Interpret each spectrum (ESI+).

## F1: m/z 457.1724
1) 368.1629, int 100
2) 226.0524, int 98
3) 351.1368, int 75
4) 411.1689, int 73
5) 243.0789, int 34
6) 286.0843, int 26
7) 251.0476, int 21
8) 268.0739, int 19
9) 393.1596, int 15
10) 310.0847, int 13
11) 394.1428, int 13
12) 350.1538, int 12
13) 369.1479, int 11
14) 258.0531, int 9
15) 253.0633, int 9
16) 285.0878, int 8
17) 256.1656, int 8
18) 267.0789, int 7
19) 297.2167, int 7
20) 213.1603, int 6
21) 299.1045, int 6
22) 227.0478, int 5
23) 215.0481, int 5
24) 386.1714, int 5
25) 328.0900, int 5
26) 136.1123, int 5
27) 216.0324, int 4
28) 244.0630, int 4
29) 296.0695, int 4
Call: Likely iron adduct ion: FeC17H37O10+. (p = 0.72). RT 4.1 min.

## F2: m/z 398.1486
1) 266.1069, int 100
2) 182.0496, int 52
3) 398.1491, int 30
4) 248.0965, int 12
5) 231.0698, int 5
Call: Likely 2-Methylthioribosyl-trans-zeatin, CSc1nc(NCC=C(C)CO)c2ncn(C3OC(CO)C(O)C3O)c2n1 (C16H23N5O5S, [M+H]+). (p = 0.71). RT 4.1 min.
Fragment ions: 266.1069 C11H16N5OS+ (*n1cnc2c(NCC=C(C)CO)nc(SC)nc21); 398.1491 precursor
Possible structures for C16H23N5O5S [M+H]+ (probability): 2-Methylthioribosyl-trans-zeatin, CSc1nc(NCC=C(C)CO)c2ncn(C3OC(CO)C(O)C3O)c2n1: 0.71; other: 0.29

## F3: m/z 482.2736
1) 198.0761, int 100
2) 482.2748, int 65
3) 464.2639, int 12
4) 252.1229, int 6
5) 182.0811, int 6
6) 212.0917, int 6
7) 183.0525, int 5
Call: Best ion formula, uncertain: C25H40NO8+. This ion alone may not settle the call. (p = 0.63). RT 4.1 min.
Fragment ions: 182.0811 C9H12NO3+; 198.0761 C9H12NO4+; 212.0917 C10H14NO4+; 252.1229 C13H18NO4+; 464.2639 C25H38NO7+ (loss of H2O); 482.2748 precursor

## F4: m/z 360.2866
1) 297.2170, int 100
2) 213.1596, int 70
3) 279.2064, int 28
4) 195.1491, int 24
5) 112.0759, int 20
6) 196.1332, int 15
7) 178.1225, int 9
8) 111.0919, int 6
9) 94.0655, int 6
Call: Best ion formula, uncertain: C18H38N3O4+. (p = 0.81). RT 4.1 min.
Fragment ions: 94.0655 C6H8N+; 111.0919 C6H11N2+; 112.0759 C6H10NO+; 178.1225 C11H16NO+ (loss of C7H22N2O3); 195.1491 C11H19N2O+ (loss of C7H19NO3); 196.1332 C11H18NO2+ (loss of C7H20N2O2); 213.1596 C11H21N2O2+ (loss of C7H17NO2); 279.2064 C16H27N2O2+ (loss of C2H11NO2); 297.2170 C16H29N2O3+ (loss of C2H9NO)

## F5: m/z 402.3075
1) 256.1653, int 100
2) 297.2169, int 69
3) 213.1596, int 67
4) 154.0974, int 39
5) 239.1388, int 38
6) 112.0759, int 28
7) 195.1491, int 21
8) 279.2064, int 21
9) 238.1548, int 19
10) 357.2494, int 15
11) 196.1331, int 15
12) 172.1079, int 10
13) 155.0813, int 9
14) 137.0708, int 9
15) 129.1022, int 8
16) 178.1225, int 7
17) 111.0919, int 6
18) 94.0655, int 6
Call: Losses from the precursor: C2H7N to 357.2494. By mass alone: 172.1079 C7H14N3O2+, 154.0974 C7H12N3O+, 111.0919 C6H11N2+, 94.0655 C6H8N+. No formula scored well. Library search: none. RT 4.1 min.

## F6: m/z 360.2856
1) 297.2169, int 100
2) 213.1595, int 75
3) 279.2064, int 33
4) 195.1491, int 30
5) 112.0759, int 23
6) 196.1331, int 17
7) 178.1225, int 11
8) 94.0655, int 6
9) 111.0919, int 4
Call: Best ion formula, uncertain: C18H38N3O4+. (p = 0.81). RT 4.2 min.
Fragment ions: 94.0655 C6H8N+; 111.0919 C6H11N2+; 112.0759 C6H10NO+; 178.1225 C11H16NO+ (loss of C7H22N2O3); 195.1491 C11H19N2O+ (loss of C7H19NO3); 196.1331 C11H18NO2+ (loss of C7H20N2O2); 213.1595 C11H21N2O2+ (loss of C7H17NO2); 279.2064 C16H27N2O2+ (loss of C2H11NO2); 297.2169 C16H29N2O3+ (loss of C2H9NO)

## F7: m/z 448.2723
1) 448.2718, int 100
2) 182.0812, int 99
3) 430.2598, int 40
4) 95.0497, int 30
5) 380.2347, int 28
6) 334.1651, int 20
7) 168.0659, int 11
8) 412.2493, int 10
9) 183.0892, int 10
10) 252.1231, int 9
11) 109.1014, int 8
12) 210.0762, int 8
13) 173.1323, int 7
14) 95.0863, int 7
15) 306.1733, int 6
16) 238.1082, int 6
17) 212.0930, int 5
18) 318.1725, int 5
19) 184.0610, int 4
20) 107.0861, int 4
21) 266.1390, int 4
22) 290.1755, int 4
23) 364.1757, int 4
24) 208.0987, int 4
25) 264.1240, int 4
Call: Likely formula C25H37NO6 ([M+H]+, ion C25H38NO6+). (p = 0.85). RT 4.2 min.
Fragment ions: 95.0497 C6H7O+; 95.0863 C7H11+; 107.0861 C8H11+; 109.1014 C8H13+; 168.0659 C8H10NO3+; 173.1323 C13H17+; 182.0812 C9H12NO3+; 184.0610 C8H10NO4+; 210.0762 C10H12NO4+; 212.0930 C10H14NO4+; 238.1082 C12H16NO4+; 252.1231 C13H18NO4+ (loss of C12H20O2); 264.1240 C14H18NO4+ (loss of C11H20O2); 266.1390 C14H20NO4+ (loss of C11H18O2); 290.1755 C17H24NO3+ (loss of C8H14O3); 318.1725 C18H24NO4+ (loss of C7H14O2); 334.1651 C18H24NO5+ (loss of C7H14O); 364.1757 C19H26NO6+ (loss of C6H12); 412.2493 C25H34NO4+ (loss of 2 H2O); 430.2598 C25H36NO5+ (loss of H2O); 448.2718 precursor

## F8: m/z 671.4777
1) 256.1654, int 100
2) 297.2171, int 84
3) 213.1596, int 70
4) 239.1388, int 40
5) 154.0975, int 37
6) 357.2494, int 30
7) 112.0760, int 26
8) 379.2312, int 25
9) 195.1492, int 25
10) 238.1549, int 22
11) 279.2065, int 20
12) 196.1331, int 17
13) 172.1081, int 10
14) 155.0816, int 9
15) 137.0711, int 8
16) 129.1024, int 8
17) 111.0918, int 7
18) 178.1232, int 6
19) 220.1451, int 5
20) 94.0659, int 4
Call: By mass alone: 154.0975 C7H12N3O+, 111.0918 C6H11N2+. No formula scored well. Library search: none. RT 4.1 min.

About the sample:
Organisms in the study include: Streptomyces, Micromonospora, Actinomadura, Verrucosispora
MS platform: Q Exactive
Preparation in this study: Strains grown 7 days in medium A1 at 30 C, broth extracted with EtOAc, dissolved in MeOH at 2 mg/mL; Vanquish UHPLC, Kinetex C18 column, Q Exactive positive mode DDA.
Strain: PTE-034
Material: bacterial culture crude extract
Medium: medium A1
Method: Q Exactive, C18, positive mode
Time: 7 days
Extract: ethyl acetate
Dataset: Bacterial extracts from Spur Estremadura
